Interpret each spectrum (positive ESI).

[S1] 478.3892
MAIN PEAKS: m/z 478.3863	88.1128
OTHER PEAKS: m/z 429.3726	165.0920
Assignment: Best ion formula, uncertain: C29H52NO4+. (p = 0.85). Eluted at 8.5 min.
Annotated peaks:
88.1128 C5H14N+
165.0920 C10H13O2+
478.3863 C29H52NO4+ (precursor)

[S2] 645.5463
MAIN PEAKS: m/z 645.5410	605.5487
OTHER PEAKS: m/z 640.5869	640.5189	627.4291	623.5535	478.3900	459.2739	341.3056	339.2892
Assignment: C39H74NaO5+; most likely C39H74O5 as [M+Na]+. No structure assigned. Class: Glycerolipids. (p = 0.95). Eluted at 8.5 min.
Annotated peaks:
339.2892 C21H39O3+
341.3056 C21H41O3+
645.5410 C39H74NaO5+ (precursor)

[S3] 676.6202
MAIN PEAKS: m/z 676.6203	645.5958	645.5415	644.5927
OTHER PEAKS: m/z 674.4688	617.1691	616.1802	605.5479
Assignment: Likely inorganic or metal-containing ion. (p = 0.80). Eluted at 8.5 min.

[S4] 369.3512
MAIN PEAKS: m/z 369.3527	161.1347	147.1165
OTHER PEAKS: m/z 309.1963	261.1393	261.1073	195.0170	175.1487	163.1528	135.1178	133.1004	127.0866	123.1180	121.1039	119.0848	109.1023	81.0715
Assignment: Best ion formula, uncertain: C27H45+. Eluted at 8.6 min.

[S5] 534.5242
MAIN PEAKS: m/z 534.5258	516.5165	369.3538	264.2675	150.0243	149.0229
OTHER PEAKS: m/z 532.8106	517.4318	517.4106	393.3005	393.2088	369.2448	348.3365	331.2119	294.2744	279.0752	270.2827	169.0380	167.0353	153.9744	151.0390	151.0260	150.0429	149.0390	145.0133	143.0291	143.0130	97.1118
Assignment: Best ion formula, uncertain: C35H68NO2+. Eluted at 8.6 min.

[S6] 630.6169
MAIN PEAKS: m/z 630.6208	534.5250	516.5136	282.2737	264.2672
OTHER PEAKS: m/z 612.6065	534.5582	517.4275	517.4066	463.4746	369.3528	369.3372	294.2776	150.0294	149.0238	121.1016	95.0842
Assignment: Best ion formula, uncertain: C42H80NO2+. (p = 0.65). Eluted at 8.6 min.
Annotated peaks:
264.2672 C18H34N+
294.2776 C19H36NO+
516.5136 C35H66NO+
534.5250 C35H68NO2+ loss of C7H12
534.5582 C36H72NO+ loss of C6H8O
612.6065 C42H78NO+ loss of H2O
630.6208 C42H80NO2+ (precursor)

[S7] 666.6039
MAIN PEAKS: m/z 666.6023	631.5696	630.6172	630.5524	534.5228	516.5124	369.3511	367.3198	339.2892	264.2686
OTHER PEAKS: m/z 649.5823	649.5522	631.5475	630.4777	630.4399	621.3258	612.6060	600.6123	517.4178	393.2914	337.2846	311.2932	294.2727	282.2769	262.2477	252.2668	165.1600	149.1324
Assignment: Best ion formula, uncertain: C41H80NO5+. Class: Glycerolipids. (p = 0.80). Eluted at 8.6 min.
Annotated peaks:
264.2686 C18H34N+
339.2892 C21H39O3+
367.3198 C23H43O3+
516.5124 C35H66NO+
534.5228 C35H68NO2+
631.5696 C41H75O4+ loss of H2O + NH3
666.6023 C41H80NO5+ (precursor)

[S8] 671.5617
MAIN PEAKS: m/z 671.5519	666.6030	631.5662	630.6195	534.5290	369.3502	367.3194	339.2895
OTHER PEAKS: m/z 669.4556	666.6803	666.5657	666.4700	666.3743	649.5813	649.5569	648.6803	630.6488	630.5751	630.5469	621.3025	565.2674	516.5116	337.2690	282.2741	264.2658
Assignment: Best ion formula, uncertain: C41H76NaO5+. This ion alone may not settle the call. Eluted at 8.6 min.

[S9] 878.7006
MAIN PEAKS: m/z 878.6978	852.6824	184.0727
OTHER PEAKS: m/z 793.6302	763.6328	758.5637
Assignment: Likely the lipid PC O-44:5 (C52H96NO7P, [M+H]+). (p = 0.83). Eluted at 8.6 min.
Annotated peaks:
184.0727 C5H15NO4P+
763.6328 C47H88O5P+
852.6824 C50H95NO7P+ loss of C2H2
878.6978 C52H97NO7P+ (precursor)

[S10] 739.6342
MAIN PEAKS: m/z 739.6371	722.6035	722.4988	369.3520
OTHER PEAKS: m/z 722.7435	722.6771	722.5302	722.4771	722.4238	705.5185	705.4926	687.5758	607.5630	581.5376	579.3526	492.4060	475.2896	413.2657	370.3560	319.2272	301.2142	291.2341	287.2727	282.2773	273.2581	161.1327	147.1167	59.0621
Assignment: Best ion formula, uncertain: C47H83N2O4+. This ion alone may not settle the call. (p = 0.88). Eluted at 8.6 min.
Annotated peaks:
301.2142 C20H29O2+
319.2272 C20H31O3+
369.3520 C27H45+
722.6035 C47H80NO4+ loss of NH3
739.6371 C47H83N2O4+ (precursor)

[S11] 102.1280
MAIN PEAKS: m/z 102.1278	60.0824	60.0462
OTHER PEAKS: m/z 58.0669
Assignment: Best ion formula, uncertain: C6H16N+. Eluted at 8.7 min.

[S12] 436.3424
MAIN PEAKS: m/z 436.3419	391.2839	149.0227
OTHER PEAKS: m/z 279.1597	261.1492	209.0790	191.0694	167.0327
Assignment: C26H46NO4+; most likely C26H42O4 as [M+NH4]+. No structure assigned. Class: Benzene and substituted derivatives. A better scan would help confirm this. (p = 0.88). Eluted at 8.7 min.
Annotated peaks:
149.0227 C8H5O3+
279.1597 C16H23O4+
391.2839 C24H39O4+ loss of C2H7N
436.3419 C26H46NO4+ (precursor)

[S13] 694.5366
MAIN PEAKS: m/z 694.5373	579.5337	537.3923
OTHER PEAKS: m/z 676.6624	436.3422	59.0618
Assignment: Best ion formula, uncertain: C37H77NO8P+. A better scan would help confirm this. Eluted at 8.7 min.

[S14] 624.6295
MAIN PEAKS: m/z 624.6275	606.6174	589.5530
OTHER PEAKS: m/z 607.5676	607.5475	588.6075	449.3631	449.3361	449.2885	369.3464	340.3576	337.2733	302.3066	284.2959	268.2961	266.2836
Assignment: Tentatively the lipid Cer 40:0;O2 (C40H81NO3, [M+H]+). (p = 0.61). Eluted at 8.7 min.
Annotated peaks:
266.2836 C18H36N+
284.2959 C18H38NO+
302.3066 C18H40NO2+
340.3576 C22H46NO+
588.6075 C40H78NO+ loss of 2 H2O
606.6174 C40H80NO2+ loss of H2O
624.6275 C40H82NO3+ (precursor)

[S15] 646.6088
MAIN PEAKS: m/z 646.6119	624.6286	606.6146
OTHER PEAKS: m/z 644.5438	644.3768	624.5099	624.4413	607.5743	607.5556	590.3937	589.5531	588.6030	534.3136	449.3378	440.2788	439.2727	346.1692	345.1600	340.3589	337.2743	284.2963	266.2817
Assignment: Best ion formula, uncertain: C40H81NNaO3+. Eluted at 8.7 min.

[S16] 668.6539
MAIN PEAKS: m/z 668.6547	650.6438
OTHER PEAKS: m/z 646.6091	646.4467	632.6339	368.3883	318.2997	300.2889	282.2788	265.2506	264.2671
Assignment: Tentatively the lipid Cer 42:0;O3 (C42H85NO4, [M+H]+). (p = 0.64). Eluted at 8.7 min.
Annotated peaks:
264.2671 C18H34N+
282.2788 C18H36NO+
300.2889 C18H38NO2+
318.2997 C18H40NO3+
368.3883 C24H50NO+
632.6339 C42H82NO2+ loss of 2 H2O
650.6438 C42H84NO3+ loss of H2O
668.6547 C42H86NO4+ (precursor)

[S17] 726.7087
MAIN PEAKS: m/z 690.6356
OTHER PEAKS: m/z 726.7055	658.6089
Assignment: Best ion formula, uncertain: C49H92NO2+. A better scan would help confirm this. Much of the strong signal is not assigned to this ion. Eluted at 8.8 min.

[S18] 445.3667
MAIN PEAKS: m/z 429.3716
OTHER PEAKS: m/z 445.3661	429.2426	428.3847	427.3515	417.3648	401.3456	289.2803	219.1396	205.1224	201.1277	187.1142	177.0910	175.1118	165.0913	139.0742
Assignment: Best ion formula, uncertain: C29H49O3+. A better scan would help confirm this. Eluted at 8.8 min.

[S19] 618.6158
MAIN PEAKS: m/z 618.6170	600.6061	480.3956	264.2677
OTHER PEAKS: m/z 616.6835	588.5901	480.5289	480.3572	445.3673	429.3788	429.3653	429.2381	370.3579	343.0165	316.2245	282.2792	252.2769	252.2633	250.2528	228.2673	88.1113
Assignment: Best ion formula, uncertain: C41H80NO2+. A better scan would help confirm this. (p = 0.80). Eluted at 8.8 min.
Annotated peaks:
88.1113 C5H14N+
228.2673 C15H34N+
250.2528 C17H32N+
264.2677 C18H34N+
282.2792 C18H36NO+
600.6061 C41H78NO+ loss of H2O
618.6170 C41H80NO2+ (precursor)

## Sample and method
Organism: Mus musculus
Study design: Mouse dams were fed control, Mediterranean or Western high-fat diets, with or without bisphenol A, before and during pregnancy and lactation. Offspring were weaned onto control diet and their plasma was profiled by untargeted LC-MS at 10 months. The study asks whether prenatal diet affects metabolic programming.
Sample metadata: time: 10 months; treatment: maternal control diet plus BPA; material: plasma
Project: Metabolomics Workbench ST000670 - GNPS - Exposure to high fat diets and bisphenol
